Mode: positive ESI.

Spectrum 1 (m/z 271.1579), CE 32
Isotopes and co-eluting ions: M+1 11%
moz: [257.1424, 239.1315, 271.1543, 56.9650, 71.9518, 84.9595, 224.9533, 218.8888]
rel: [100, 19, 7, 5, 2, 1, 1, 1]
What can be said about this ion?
Likely calcium adduct ion: CaC13H27O3+. Confidence 0.82. Eluted at 15.1 min.

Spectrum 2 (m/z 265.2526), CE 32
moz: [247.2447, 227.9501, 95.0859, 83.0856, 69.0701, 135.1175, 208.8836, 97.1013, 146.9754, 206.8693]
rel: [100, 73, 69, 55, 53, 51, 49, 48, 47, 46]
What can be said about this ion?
Small ions: 135.1175 C10H15+, 97.1013 C7H13+, 95.0859 C7H11+, 83.0856 C6H11+, 69.0701 C5H9+. The spectrum may be mixed. Eluted at 15.4 min.

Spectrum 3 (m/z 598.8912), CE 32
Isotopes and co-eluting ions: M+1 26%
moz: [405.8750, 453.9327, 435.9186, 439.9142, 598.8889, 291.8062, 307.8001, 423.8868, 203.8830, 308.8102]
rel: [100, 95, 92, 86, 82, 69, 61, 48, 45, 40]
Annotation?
Reads as inorganic or metal-containing ion. Confidence 0.80. Eluted at 15.2 min.

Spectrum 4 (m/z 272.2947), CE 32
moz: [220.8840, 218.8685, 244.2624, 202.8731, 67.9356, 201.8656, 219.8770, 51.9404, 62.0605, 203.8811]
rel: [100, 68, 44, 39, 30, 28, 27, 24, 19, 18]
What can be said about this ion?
Neutral losses: C2H4 to 244.2624. Small ions: 62.0605 C2H8NO+. The spectrum may be mixed. Eluted at 15.4 min.

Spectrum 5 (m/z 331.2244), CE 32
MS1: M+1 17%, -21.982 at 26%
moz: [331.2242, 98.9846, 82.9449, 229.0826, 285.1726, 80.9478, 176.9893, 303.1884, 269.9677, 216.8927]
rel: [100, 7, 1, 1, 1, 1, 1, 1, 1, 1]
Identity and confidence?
The ion is C19H32NaO3+. Another ion of the same compound would help confirm this. Eluted at 15.4 min.

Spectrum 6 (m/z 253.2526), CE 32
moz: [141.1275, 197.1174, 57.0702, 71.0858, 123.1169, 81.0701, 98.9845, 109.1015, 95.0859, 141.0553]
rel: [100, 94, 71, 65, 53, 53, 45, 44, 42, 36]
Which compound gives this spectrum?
Small ions: 141.1275 C9H17O+, 123.1169 C9H15+, 109.1015 C8H13+, 95.0859 C7H11+, 81.0701 C6H9+, 71.0858 C5H11+, 57.0702 C4H9+. The spectrum may be mixed. Eluted at 15.4 min.

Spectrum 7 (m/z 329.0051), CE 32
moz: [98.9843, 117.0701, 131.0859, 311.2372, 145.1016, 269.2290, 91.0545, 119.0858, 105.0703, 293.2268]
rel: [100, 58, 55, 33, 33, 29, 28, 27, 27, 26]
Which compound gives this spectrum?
Tentative composition C9H19Cl3O4P+. The selected precursor is its M+2 isotope peak. The spectrum may be mixed. Eluted at 15.3 min.

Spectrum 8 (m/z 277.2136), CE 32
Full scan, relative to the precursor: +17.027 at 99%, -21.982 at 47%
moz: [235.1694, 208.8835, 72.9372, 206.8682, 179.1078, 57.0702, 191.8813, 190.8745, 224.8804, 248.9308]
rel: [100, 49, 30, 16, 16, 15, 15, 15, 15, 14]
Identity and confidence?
The ion is C16H30NaO2+. Another ion of the same compound would help confirm this. Some main peaks are unassigned, so the spectrum may be mixed. Eluted at 15.3 min.

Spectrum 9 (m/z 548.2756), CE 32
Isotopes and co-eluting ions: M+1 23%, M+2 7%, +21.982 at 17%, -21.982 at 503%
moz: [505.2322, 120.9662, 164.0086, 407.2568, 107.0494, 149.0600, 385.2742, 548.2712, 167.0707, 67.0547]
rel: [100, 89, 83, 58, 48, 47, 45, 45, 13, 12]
assignment: ["C25H39NaO7P+ loss of C2H5N", null, "C2H8NNaO4P+", null, "C7H7O+", "C9H9O2+", "C25H37O3+", "C27H44NNaO7P+ precursor", "C9H11O3+", "C5H7+"]
What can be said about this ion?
Tentatively the lipid LPE 22:6 (C27H44NO7P, [M+Na]+). Confidence 0.59. Eluted at 15.3 min.

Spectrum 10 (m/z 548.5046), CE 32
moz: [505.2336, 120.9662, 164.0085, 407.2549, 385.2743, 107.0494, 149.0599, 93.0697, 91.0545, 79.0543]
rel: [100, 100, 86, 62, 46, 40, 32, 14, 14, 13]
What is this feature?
The ion is C35H66NO3+. This scan alone may not settle the call. Some main peaks are unassigned, so the spectrum may be mixed. The spectrum may be mixed. Eluted at 15.3 min.

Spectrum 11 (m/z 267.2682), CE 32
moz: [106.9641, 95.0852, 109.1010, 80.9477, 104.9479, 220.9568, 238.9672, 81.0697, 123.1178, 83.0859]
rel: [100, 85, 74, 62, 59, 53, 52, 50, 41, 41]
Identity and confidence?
Tentative composition C18H35O+. Some main peaks are unassigned, so the spectrum may be mixed. The spectrum may be mixed. Eluted at 15.3 min.

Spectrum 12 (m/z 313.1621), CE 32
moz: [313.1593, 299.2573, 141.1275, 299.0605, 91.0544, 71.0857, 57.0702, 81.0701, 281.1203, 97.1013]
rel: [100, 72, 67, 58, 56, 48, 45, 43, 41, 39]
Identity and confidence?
Small ions: 141.1275 C9H17O+, 97.1013 C7H13+, 91.0544 C7H7+, 81.0701 C6H9+, 71.0857 C5H11+, 57.0702 C4H9+. The spectrum may be mixed. Eluted at 15.4 min.

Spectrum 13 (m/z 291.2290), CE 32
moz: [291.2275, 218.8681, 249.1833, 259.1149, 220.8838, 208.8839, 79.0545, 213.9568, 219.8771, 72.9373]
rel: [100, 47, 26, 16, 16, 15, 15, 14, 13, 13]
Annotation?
Neutral losses: C3H6 to 249.1833. Small ions: 79.0545 C6H7+. The spectrum may be mixed. Eluted at 15.3 min.

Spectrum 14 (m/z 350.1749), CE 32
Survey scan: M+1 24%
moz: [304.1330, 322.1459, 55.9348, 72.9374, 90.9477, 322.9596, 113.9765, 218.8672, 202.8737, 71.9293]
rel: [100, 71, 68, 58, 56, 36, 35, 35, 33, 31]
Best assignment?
Likely iron adduct ion: FeC15H34O5+. Confidence 0.83. Eluted at 15.1 min.

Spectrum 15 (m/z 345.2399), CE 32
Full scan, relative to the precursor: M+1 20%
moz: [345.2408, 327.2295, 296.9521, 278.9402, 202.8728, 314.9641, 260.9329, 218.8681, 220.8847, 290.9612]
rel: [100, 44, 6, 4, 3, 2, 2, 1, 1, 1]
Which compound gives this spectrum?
Neutral losses: H2O to 327.2295. Eluted at 15.2 min.

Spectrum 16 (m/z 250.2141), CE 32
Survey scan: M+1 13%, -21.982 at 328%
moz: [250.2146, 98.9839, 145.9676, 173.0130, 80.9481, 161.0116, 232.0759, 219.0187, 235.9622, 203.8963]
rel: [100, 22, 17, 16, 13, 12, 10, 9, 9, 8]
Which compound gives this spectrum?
The ion is C14H29NNaO+. Another ion of the same compound would help confirm this. Eluted at 15.4 min.

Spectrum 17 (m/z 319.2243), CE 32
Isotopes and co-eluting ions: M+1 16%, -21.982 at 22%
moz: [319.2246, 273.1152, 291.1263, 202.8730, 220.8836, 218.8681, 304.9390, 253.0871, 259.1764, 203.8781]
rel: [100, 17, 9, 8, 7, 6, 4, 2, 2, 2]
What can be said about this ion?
The ion is C18H32NaO3+. Another ion of the same compound would help confirm this. Eluted at 15.2 min.

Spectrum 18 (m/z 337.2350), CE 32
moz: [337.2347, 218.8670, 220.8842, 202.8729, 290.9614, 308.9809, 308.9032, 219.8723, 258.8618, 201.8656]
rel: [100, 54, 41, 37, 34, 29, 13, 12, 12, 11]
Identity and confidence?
Tentative composition C18H34NaO4+. Another ion of the same compound would help confirm this. Some main peaks are unassigned, so the spectrum may be mixed. The spectrum may be mixed. Eluted at 15.4 min.

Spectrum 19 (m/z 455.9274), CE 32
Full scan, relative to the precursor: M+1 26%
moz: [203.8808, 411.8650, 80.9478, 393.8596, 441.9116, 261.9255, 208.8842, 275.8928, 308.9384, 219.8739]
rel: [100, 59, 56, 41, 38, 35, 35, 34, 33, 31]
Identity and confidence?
Reads as inorganic or metal-containing ion. Confidence 0.80. Eluted at 15.2 min.

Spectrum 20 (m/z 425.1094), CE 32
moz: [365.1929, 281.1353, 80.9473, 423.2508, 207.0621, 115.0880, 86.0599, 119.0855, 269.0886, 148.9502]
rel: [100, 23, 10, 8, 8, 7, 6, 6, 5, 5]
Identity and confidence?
Small ions: 119.0855 C9H11+, 86.0599 C4H8NO+. The spectrum may be mixed. Eluted at 15.3 min.

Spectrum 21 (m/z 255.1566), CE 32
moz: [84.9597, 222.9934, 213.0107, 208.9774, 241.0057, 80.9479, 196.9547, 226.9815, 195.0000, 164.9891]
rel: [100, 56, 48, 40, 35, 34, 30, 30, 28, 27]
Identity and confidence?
Unassigned. The spectrum may be mixed. Eluted at 15.2 min.

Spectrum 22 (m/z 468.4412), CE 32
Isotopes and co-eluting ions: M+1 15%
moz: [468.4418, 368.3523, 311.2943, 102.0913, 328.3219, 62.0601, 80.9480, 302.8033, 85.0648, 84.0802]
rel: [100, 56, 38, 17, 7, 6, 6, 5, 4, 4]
assignment: ["C29H58NO3+ precursor", "C23H46NO2+", "C20H39O2+", "C5H12NO+", "C20H42NO2+", "C2H8NO+", null, null, "C5H9O+", "C5H10N+"]
Best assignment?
Likely CCCCCCCCCCCCCCCCCC(=O)OCCN1C(C)(C)CC(O)CC1(C)C or a close isomer (C29H57NO3, [M+H]+). Class: Fatty Acyls. Confidence 0.71. Eluted at 15.2 min.
Candidates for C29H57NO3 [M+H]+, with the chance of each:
CCCCCCCCCCCCCCCCCC(=O)OCCN1C(C)(C)CC(O)CC1(C)C 0.71
something else 0.29

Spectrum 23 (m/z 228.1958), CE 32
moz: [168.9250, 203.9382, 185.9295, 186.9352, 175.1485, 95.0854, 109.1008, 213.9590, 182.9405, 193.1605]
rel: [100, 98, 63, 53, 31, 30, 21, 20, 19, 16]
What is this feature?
Tentative composition C13H26NO2+. The spectrum may be mixed. Eluted at 15.3 min.

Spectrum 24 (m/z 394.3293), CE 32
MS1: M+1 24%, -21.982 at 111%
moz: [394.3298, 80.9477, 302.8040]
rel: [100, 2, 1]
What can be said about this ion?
The ion is C22H45NNaO3+. Another ion of the same compound would help confirm this. Eluted at 15.2 min.

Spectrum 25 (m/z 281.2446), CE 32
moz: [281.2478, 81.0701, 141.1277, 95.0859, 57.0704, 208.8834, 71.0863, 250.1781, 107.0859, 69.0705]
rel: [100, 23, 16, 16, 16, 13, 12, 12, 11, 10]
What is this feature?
Possibly a dimer of the ion at 141.1277. Small ions: 81.0701 C6H9+, 69.0705 C5H9+, 57.0704 C4H9+. The spectrum may be mixed. Eluted at 15.4 min.

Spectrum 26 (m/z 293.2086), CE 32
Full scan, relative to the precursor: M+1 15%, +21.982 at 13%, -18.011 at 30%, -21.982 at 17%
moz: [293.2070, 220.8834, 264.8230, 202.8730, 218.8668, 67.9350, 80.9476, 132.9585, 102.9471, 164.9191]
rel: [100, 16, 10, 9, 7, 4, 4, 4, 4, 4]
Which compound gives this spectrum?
Reads as inorganic or metal-containing ion. Confidence 0.80. Eluted at 15.2 min.

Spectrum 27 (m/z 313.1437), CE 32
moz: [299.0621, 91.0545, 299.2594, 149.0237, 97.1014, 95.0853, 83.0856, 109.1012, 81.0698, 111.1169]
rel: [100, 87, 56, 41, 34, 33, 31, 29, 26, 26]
assignment: [null, "C7H7+", null, "C8H5O3+", "C7H13+", "C7H11+", "C6H11+", "C8H13+", "C6H9+", "C8H15+"]
Identity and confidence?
C19H21O4+; most likely C19H20O4 as [M+H]+. No structure assigned. Confidence 0.93. The spectrum may be mixed. Eluted at 15.4 min.

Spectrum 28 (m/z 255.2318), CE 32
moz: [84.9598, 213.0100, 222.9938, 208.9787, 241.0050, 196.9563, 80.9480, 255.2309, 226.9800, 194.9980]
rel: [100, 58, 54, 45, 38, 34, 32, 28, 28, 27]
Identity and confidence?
Tentative composition C16H31O2+. The call may need more than this one scan. Some main peaks are unassigned, so the spectrum may be mixed. The spectrum may be mixed. Eluted at 15.2 min.

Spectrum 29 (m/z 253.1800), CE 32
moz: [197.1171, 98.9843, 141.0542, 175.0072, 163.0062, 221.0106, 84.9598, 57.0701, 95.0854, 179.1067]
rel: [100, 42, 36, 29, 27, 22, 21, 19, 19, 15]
assignment: ["C11H17O3+ loss of C4H8", null, "C7H9O3+", null, null, null, null, "C4H9+", "C7H11+", "C11H15O2+ loss of C4H10O"]
Best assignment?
Tentative composition C15H25O3+. Confidence 0.61. The spectrum may be mixed. Eluted at 15.2 min.

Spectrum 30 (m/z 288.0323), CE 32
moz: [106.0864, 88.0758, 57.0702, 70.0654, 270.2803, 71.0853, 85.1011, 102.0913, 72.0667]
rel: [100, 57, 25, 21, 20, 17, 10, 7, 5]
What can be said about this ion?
Small ions: 85.1011 C6H13+, 71.0853 C5H11+, 70.0654 C4H8N+, 57.0702 C4H9+. The spectrum may be mixed. Eluted at 15.3 min.

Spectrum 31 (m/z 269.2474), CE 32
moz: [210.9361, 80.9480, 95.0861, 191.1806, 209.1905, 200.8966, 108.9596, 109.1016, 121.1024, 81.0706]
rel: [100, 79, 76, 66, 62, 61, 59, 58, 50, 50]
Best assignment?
The ion is C17H33O2+. The spectrum may be mixed. Eluted at 15.3 min.

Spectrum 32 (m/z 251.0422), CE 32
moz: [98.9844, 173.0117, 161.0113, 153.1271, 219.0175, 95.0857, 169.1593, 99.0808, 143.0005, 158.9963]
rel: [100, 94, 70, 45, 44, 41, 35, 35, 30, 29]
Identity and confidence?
Small ions: 99.0808 C6H11O+. The spectrum may be mixed. Eluted at 15.1 min.

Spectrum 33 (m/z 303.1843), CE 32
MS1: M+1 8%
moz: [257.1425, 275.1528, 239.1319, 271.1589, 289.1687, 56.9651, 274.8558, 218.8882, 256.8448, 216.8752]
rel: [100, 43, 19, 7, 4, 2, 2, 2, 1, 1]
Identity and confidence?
Reads as metal adduct ion. Confidence 0.65. Eluted at 15.1 min.

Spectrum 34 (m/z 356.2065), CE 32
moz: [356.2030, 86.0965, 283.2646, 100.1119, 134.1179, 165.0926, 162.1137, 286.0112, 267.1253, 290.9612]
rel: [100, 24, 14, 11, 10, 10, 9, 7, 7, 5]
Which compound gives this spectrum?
Small ions: 134.1179 C6H16NO2+, 100.1119 C6H14N+, 86.0965 C5H12N+. Eluted at 15.4 min.

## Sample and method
Species: Homo sapiens
Acquired on: Thermo Q Exactive HF-X Orbitrap
Study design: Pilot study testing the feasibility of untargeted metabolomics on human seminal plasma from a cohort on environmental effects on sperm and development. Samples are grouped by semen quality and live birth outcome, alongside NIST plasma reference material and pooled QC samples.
Material: seminal plasma
Birth outcome: Live birth
Clinical group: low semen quality
Run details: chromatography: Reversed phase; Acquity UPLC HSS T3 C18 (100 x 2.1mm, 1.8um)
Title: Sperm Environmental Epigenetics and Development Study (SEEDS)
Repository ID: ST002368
